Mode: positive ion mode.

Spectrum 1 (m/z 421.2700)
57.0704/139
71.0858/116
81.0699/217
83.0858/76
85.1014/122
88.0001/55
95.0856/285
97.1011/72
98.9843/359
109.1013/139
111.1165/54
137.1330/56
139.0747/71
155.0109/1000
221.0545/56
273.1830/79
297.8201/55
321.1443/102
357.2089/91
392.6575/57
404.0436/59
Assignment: Best ion formula, uncertain: C21H42O6P+. Observed at 6.8 min.
Possible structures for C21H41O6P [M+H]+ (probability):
- CPA(18:0/0:0), CCCCCCCCCCCCCCCCCC(=O)OCC1COP(=O)(O)O1 0.41
- none of these 0.59
Peaks:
- 155.0109 C3H8O5P+
- 139.0747 C8H11O2+
- 137.1330 C10H17+
- 111.1165 C8H15+
- 109.1013 C8H13+
- 98.9843 H4O4P+
- 97.1011 C7H13+
- 95.0856 C7H11+
- 85.1014 C6H13+
- 83.0858 C6H11+
- 81.0699 C6H9+
- 71.0858 C5H11+
- 57.0704 C4H9+

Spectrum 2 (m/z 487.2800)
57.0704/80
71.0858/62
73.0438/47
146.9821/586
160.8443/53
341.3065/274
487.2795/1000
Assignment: Likely formula C23H45O7P ([M+Na]+, ion C23H45NaO7P+). Likely class: Glycerophospholipids. Observed at 6.9 min.
Possible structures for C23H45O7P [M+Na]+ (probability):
- CCCCCCCCCCCCCCCCCC(=O)OCC(O)COP1(=O)OCCO1 (in silico) 0.19
- none of these 0.81
Peaks:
- 487.2795 C23H45NaO7P+ precursor
- 341.3065 C21H41O3+
- 146.9821 C2H5NaO4P+
- 71.0858 C5H11+
- 57.0704 C4H9+

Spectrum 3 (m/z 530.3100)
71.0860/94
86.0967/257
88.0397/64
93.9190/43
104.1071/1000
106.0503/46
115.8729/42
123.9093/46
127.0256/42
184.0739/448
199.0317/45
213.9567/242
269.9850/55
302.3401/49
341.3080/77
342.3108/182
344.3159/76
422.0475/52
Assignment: Best ion formula, uncertain: C23H49NO10P+. Observed at 6.9 min.
Peaks:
- 344.3159 C20H42NO3+
- 184.0739 C5H15NO4P+
- 106.0503 C3H8NO3+
- 104.1071 C5H14NO+
- 88.0397 C3H6NO2+
- 86.0967 C5H12N+
- 71.0860 C5H11+

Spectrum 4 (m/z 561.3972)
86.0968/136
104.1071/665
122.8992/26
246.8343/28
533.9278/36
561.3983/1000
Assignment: By mass alone: 104.1071 C5H14NO+, 86.0968 C5H12N+. Observed at 6.9 min.

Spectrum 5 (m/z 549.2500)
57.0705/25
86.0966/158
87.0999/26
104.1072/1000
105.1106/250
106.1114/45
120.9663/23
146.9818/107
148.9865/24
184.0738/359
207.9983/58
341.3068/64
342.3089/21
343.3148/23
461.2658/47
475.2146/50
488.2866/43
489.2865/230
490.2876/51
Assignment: By mass alone: 104.1072 C5H14NO+, 86.0966 C5H12N+. Observed at 6.8 min.

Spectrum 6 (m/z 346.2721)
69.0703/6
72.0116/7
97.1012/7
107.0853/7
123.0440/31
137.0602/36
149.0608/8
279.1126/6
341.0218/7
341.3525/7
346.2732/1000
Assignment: A weak lead: NAE 18:2, C20H37NO2, [M+Na]+. This ion alone may not settle the call. Observed at 7.0 min.
Peaks:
- 346.2732 C20H37NNaO2+ precursor
- 137.0602 C8H9O2+
- 123.0440 C7H7O2+
- 107.0853 C8H11+
- 97.1012 C7H13+
- 69.0703 C5H9+

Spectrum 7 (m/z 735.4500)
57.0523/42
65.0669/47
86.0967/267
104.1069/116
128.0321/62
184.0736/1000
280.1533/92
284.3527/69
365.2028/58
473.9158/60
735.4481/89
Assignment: By mass alone: 104.1069 C5H14NO+, 86.0967 C5H12N+. Observed at 6.9 min.

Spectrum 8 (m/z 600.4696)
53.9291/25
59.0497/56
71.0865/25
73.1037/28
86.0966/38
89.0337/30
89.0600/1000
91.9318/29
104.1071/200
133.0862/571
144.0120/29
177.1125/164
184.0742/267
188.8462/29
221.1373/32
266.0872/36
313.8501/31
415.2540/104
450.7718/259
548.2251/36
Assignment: Likely Polidocanol, CCCCCCCCCCCCOCCOCCOCCOCCOCCOCCOCCOCCOCCO or a close isomer (C30H62O10, [M+NH4]+). Likely class: Organooxygen compounds. Observed at 6.9 min.
Possible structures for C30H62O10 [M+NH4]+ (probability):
- Polidocanol, CCCCCCCCCCCCOCCOCCOCCOCCOCCOCCOCCOCCOCCO 0.84
- none of these 0.16
Peaks:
- 415.2540 C18H39O10+
- 184.0742 C9H12O4+•
- 177.1125 C8H17O4+
- 133.0862 C6H13O3+
- 89.0600 C4H9O2+
- 59.0497 C3H7O+

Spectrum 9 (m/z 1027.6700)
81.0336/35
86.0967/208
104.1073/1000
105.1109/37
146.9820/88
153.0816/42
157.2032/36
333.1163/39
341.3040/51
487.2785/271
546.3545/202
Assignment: By mass alone: 104.1073 C5H14NO+, 86.0967 C5H12N+. Observed at 6.8 min.

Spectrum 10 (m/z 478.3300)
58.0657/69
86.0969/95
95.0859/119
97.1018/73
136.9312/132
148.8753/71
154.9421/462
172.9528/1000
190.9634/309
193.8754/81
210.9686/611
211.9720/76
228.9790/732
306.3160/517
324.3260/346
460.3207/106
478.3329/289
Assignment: The ion is C24H49NO6P+. A better scan would help confirm this. Observed at 6.8 min.

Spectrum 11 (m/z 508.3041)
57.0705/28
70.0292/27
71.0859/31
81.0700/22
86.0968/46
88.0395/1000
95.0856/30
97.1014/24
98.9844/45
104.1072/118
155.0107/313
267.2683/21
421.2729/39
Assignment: Best ion formula, uncertain: C24H47NO8P+. Likely class: Glycerophospholipids. Observed at 6.9 min.
Peaks:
- 155.0107 C3H8O5P+
- 104.1072 C5H14NO+
- 98.9844 H4O4P+
- 88.0395 C3H6NO2+
- 86.0968 C5H12N+

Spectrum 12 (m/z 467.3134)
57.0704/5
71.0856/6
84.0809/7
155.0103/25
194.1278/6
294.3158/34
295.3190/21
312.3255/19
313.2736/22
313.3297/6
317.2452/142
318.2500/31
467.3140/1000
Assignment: Best ion formula, uncertain: C28H44NaO4+. A better scan would help confirm this. Observed at 6.9 min.
Peaks:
- 467.3140 C28H44NaO4+ precursor
- 317.2452 C19H34NaO2+
- 313.2736 C19H37O3+
- 71.0856 C5H11+

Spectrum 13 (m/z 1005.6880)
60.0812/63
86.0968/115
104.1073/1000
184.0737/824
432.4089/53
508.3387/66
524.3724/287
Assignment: By mass alone: 104.1073 C5H14NO+, 86.0968 C5H12N+, 60.0812 C3H10N+. Observed at 6.9 min.

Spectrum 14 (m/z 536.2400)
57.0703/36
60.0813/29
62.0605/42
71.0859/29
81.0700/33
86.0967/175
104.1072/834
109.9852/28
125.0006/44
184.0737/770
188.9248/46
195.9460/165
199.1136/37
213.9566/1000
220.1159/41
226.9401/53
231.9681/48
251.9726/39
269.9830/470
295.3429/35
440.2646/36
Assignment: By mass alone: 104.1072 C5H14NO+, 86.0967 C5H12N+. Observed at 6.8 min.

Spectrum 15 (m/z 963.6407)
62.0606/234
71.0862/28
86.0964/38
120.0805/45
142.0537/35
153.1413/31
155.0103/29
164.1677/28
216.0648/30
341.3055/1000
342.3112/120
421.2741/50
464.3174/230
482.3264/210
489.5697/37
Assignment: Best ion formula, uncertain: C46H97N2O14P2+. Likely class: Glycerophospholipids. Observed at 6.8 min.
Peaks:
- 464.3174 C30H42NO3+
- 341.3055 C21H41O3+
- 120.0805 C8H10N+
- 62.0606 C2H8NO+

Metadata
Organism or sample type: Mus musculus
Mass spectrometer: Q Exactive
Material: caecum
Extract: methanol-water (1:1)
Method: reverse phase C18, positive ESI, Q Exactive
Project: ABX 3D Mouse Plates 1-16
